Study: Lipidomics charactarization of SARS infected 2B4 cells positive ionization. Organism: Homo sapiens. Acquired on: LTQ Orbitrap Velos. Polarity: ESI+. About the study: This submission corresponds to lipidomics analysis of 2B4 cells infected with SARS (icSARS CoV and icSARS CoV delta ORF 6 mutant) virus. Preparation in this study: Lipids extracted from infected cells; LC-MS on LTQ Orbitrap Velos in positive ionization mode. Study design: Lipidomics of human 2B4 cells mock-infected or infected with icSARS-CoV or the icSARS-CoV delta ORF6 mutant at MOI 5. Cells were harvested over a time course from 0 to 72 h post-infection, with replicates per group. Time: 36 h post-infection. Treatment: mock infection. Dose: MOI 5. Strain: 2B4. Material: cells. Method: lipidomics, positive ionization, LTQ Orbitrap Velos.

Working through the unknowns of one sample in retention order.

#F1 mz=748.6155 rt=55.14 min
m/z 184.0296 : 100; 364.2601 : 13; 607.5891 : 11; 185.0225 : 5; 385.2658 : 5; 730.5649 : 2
Ion formula probably C42H87NO7P+.

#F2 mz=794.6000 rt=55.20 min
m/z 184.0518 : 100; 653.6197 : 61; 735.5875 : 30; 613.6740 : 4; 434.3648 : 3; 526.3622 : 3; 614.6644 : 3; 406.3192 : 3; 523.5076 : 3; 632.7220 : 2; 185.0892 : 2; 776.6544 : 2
Likely formula C46H84NO7P ([M+H]+, ion C46H85NO7P+). A better scan would help confirm this.
Annotated peaks: 653.6197: C45H81O2+ (loss of CH4NO5P); 735.5875: C44H82NO5P+•

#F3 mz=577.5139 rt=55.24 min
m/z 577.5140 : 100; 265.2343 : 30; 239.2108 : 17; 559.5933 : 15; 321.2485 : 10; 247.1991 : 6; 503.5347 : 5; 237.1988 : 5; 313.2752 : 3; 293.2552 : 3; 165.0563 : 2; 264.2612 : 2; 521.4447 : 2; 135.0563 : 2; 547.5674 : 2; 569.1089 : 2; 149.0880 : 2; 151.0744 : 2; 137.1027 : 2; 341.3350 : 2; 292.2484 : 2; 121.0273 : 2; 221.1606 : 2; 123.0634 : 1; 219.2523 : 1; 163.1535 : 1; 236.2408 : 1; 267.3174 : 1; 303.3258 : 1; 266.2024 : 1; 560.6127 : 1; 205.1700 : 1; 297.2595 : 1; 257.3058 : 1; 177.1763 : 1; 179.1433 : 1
Composition C37H69O4+; not identified further. A better scan would help confirm this.

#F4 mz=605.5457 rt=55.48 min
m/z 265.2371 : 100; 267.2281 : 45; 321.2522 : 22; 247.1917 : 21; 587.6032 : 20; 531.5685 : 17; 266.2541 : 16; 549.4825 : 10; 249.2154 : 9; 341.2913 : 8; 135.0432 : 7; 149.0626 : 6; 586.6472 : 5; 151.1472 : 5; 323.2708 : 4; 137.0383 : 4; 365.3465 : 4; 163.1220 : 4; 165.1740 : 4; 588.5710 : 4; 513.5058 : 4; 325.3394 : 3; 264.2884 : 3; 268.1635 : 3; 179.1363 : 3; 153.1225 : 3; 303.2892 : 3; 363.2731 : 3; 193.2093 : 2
Composition C39H73O4+; not identified further. A better scan would help confirm this.

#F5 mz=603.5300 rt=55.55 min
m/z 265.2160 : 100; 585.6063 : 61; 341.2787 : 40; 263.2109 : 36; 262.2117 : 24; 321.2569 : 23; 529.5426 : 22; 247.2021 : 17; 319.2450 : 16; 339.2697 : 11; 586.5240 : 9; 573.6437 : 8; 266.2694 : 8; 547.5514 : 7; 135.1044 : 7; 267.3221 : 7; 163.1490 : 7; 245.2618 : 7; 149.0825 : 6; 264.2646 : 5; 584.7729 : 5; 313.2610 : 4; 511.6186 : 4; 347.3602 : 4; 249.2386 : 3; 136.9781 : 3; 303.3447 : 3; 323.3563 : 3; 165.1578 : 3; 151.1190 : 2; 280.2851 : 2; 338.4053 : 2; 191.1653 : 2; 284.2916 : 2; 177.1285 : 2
Ion formula probably C39H71O4+.

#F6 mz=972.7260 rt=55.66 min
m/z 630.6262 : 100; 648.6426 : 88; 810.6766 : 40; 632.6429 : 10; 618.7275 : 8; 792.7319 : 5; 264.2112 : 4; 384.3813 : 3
Likely formula C54H101NO13 ([M+H]+, ion C54H102NO13+). Likely class: Sphingolipids. A better scan would help confirm this.
Annotated peaks: 810.6766: C48H92NO8+ (loss of C6H10O5)

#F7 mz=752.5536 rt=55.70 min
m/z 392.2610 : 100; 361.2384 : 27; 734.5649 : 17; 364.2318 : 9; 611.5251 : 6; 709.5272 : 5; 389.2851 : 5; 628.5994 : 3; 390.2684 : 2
Ion formula probably C43H79NO7P+.

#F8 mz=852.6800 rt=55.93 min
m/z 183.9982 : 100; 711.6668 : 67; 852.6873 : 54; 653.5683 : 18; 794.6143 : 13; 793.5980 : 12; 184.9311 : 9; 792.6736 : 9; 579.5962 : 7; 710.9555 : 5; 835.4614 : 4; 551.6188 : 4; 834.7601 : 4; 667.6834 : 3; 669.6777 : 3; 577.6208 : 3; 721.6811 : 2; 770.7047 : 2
Ion formula probably C50H95NO7P+.
Annotated peaks: 183.9982: C3H7NO6P+; 794.6143: C47H87O7P+•; 852.6873: C50H95NO7P+ precursor

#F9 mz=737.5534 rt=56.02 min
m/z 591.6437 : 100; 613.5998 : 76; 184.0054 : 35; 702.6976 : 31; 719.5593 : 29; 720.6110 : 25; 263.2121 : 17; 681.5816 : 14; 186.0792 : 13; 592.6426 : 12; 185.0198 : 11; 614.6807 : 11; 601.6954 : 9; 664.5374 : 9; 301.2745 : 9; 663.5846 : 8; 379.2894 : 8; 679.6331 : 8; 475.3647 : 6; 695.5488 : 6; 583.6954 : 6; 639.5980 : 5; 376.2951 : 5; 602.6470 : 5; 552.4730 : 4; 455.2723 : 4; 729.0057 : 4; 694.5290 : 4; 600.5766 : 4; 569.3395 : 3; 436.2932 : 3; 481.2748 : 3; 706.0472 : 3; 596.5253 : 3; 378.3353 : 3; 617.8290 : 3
Ion formula probably C42H78N2O6P+. A better scan would help confirm this.

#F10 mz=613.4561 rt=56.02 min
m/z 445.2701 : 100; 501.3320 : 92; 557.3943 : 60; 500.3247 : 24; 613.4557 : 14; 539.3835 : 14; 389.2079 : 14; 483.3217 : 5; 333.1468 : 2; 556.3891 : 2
Mass differences fit C4H8 to 557.3943. Candidate ion formulas, none certain: C42H61O3+ (93% of fragment height). If right, neutral C42H60O3, [M+H]+. Assuming C42H61O3+: fragment formulas: 557.3943 C38H53O3+, 539.3835 C38H51O2+, 501.3320 C34H45O3+, 483.3217 C34H43O2+, 445.2701 C30H37O3+, 389.2079 C26H29O3+. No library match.

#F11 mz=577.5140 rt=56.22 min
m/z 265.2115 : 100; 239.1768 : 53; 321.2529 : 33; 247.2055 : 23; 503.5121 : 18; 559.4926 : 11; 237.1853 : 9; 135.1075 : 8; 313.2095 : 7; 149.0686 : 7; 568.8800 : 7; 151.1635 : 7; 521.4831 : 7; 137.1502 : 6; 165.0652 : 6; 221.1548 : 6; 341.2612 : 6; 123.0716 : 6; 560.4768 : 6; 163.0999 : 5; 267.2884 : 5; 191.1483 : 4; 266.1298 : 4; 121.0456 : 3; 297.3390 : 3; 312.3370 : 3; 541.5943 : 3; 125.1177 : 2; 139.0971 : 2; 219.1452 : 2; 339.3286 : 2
Composition C37H69O4+; not identified further. A better scan would help confirm this.

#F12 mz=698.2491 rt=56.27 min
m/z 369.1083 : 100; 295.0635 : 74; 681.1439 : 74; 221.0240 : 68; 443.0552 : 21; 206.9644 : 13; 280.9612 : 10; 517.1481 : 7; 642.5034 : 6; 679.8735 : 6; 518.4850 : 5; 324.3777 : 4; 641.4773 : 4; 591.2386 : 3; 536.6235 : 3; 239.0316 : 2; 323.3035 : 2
Likely siloxane background ion. A better scan would help confirm this.

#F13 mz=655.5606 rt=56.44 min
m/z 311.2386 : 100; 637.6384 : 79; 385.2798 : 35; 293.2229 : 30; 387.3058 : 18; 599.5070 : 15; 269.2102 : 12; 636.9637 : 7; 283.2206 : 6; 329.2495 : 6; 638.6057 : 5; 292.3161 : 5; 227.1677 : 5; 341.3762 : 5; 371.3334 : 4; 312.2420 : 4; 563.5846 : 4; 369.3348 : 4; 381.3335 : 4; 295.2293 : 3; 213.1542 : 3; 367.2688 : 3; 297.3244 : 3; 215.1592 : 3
Ion formula probably C43H75O4+. A better scan would help confirm this.

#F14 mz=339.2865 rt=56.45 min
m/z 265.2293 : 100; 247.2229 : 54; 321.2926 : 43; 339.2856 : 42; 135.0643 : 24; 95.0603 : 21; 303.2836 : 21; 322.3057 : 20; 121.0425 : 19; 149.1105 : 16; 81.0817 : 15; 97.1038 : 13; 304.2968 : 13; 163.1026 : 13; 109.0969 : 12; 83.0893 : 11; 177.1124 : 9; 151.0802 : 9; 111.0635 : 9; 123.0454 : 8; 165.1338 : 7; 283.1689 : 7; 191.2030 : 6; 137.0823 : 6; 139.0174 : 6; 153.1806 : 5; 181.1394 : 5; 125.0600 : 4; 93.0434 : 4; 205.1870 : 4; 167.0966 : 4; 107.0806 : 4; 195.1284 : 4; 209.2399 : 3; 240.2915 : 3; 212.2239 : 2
Ion formula probably C21H39O3+. A better scan would help confirm this. Some main peaks are unassigned, so the spectrum may be mixed.

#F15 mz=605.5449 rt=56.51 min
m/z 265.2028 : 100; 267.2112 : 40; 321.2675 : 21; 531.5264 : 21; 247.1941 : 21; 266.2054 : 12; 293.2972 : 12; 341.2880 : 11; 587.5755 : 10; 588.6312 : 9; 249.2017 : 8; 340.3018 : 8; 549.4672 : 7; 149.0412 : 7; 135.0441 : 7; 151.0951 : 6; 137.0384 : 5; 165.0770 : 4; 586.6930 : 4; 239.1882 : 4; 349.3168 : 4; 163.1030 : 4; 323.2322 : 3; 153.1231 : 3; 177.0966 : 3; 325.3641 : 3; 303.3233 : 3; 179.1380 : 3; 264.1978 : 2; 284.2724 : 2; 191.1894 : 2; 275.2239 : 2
Composition C39H73O4+; not identified further. A better scan would help confirm this.

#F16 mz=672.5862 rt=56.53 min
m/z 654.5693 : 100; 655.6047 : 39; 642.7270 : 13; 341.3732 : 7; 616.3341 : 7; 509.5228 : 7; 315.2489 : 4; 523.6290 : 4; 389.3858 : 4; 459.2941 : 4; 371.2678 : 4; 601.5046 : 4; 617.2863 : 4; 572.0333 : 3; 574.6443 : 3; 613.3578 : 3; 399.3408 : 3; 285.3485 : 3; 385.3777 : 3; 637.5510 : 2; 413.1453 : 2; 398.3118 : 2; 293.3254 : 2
Ion formula probably C43H78NO4+.
